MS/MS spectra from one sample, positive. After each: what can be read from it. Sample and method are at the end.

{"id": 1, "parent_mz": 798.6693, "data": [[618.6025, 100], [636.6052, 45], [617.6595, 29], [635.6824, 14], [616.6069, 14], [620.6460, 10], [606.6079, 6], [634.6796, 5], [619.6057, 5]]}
Best ion formula, uncertain: C47H90NO8+. What was isolated is the M+2 isotope of that ion. tR 61.4 min.

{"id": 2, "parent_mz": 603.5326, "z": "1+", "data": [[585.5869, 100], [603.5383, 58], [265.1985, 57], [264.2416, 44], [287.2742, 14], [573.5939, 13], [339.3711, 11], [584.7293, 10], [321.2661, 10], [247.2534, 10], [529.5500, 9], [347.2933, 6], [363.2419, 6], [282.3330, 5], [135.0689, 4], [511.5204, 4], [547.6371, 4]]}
Composition C39H71O4+; not identified further. This scan alone may not settle the call. Much of the strong signal is not assigned to this ion. tR 61.4 min.

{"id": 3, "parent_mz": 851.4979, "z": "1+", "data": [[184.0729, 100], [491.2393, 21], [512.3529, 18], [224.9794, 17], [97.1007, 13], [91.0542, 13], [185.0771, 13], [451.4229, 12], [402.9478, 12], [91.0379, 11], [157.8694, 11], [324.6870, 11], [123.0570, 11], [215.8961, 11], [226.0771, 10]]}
Fragments with one fitting formula: 97.1007 C7H13+, 91.0542 C7H7+. tR 61.6 min.

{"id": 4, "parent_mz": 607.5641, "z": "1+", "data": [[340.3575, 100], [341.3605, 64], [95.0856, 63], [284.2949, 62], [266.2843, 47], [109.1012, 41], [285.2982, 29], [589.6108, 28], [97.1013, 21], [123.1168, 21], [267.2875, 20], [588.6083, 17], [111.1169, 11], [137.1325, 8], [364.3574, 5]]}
Fragments with one fitting formula: 137.1325 C10H17+, 123.1168 C9H15+, 111.1169 C8H15+, 109.1012 C8H13+, 97.1013 C7H13+, 95.0856 C7H11+. tR 61.8 min.

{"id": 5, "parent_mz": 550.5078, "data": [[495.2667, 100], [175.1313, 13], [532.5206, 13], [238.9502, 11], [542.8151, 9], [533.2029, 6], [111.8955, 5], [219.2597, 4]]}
Best ion formula, uncertain: C35H66NO3+. What was isolated is the M+2 isotope of that ion. tR 61.9 min.

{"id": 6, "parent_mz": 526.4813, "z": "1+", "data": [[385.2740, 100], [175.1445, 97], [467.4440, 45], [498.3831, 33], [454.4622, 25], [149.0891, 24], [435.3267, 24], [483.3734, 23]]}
Best ion formula, uncertain: C32H64NO4+. tR 62.0 min.

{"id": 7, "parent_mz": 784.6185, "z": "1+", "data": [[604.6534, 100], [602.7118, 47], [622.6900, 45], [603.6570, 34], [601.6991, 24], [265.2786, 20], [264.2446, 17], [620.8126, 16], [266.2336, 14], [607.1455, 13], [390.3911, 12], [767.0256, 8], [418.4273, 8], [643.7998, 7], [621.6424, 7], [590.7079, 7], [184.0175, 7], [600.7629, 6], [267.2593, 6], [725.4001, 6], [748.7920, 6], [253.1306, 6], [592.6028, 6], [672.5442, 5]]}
Tentatively the lipid PE 40:1 (C45H88NO8P, [M+H-H2O]+). tR 62.2 min.

{"id": 8, "parent_mz": 618.6190, "data": [[600.6051, 100, "C41H78NO+ (loss of H2O)"], [264.2263, 81], [588.6356, 17], [282.2382, 8], [354.3607, 6]]}
Best ion formula, uncertain: C41H80NO2+. tR 62.2 min.

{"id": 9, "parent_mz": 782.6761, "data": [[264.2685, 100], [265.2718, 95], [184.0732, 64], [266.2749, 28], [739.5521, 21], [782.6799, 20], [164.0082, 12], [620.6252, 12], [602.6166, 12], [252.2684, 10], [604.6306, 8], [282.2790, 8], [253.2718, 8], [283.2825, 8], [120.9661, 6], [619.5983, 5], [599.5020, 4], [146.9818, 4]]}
Losses from the precursor: C6H10O5 to 620.6252, C6H12O6 to 602.6166. tR 62.3 min.

{"id": 10, "parent_mz": 640.6215, "z": "1+", "data": [[622.6130, 100, "C40H80NO3+ (loss of H2O)"], [300.2897, 95, "C18H38NO2+"], [282.2791, 93, "C18H36NO+"], [264.2684, 62, "C18H34N+"], [318.3002, 34, "C18H40NO3+"], [340.3573, 29, "C22H46NO+"], [604.6021, 27, "C40H78NO2+ (loss of 2 H2O)"], [265.2524, 22, "C18H33O+"], [252.2683, 7, "C17H34N+"], [95.0855, 7, "C7H11+"], [109.1012, 5, "C8H13+"]]}
Likely the lipid Cer 40:0;O3 (C40H81NO4, [M+H]+). tR 62.5 min.

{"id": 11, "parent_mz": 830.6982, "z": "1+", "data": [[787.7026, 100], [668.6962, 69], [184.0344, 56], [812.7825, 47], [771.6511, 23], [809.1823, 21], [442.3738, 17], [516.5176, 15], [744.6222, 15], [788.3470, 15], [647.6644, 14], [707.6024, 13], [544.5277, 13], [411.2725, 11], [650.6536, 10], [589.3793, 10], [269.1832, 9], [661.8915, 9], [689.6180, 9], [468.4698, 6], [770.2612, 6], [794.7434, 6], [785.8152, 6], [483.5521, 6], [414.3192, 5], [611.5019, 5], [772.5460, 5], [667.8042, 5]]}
Best ion formula, uncertain: C48H97NO7P+. This scan alone may not settle the call. tR 62.5 min.

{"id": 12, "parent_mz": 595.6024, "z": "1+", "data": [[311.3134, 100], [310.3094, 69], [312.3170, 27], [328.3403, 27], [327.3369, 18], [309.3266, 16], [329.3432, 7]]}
Best ion formula, uncertain: C38H77N2O2+. What was isolated is the M+2 isotope of that ion. tR 62.6 min.

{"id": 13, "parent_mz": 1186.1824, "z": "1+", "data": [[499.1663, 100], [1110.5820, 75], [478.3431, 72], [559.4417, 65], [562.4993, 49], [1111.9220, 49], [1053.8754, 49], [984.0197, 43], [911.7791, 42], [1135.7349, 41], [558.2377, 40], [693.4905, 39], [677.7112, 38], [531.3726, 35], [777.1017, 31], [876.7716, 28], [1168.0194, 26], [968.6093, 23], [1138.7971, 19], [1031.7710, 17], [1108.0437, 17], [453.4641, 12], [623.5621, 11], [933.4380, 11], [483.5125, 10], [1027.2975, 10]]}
Composition C76H153N4O4+; not identified further. This ion alone may not settle the call. Much of the strong signal is not assigned to this ion. tR 62.7 min.

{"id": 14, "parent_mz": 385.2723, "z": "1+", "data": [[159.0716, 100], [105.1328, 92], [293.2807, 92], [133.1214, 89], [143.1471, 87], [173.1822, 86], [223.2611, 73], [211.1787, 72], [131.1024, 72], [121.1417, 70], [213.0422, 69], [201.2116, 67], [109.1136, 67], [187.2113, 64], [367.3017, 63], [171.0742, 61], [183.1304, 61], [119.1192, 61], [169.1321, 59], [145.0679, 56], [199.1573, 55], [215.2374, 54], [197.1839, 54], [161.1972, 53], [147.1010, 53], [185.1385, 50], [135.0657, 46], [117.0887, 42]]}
Composition C25H37O3+; not identified further. This scan alone may not settle the call. Much of the strong signal is not assigned to this ion. tR 62.9 min.

{"id": 15, "parent_mz": 529.4603, "z": "1+", "data": [[165.0545, 100, "C9H9O3+"], [147.0440, 53, "C9H7O2+"], [259.1691, 34, "C17H23O2+"], [221.1170, 28, "C13H17O3+"], [203.1065, 27, "C13H15O2+"]]}
Tentatively CCCCCCCCCCCCCCCCCCOC(=O)C=Cc1cc(C(C)(C)C)c(O)c(C(C)(C)C)c1 or a related isomer (C35H60O3, [M+H]+). Class: Fatty Acyls. tR 63.0 min.
Candidates for C35H60O3 [M+H]+, with the chance of each: CCCCCCCCCCCCCCCCCCOC(=O)C=Cc1cc(C(C)(C)C)c(O)c(C(C)(C)C)c1, p=70%; not listed, p=30%

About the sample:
Organism: Mus musculus
MS platform: LTQ Orbitrap Velos
Strain: C57BL/6J
Extract: MPLEx chloroform/methanol, lipid phase
Treatment: West Nile virus E218A mutant
Time: 2 days
Method: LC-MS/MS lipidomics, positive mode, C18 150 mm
Material: brain cortex
Data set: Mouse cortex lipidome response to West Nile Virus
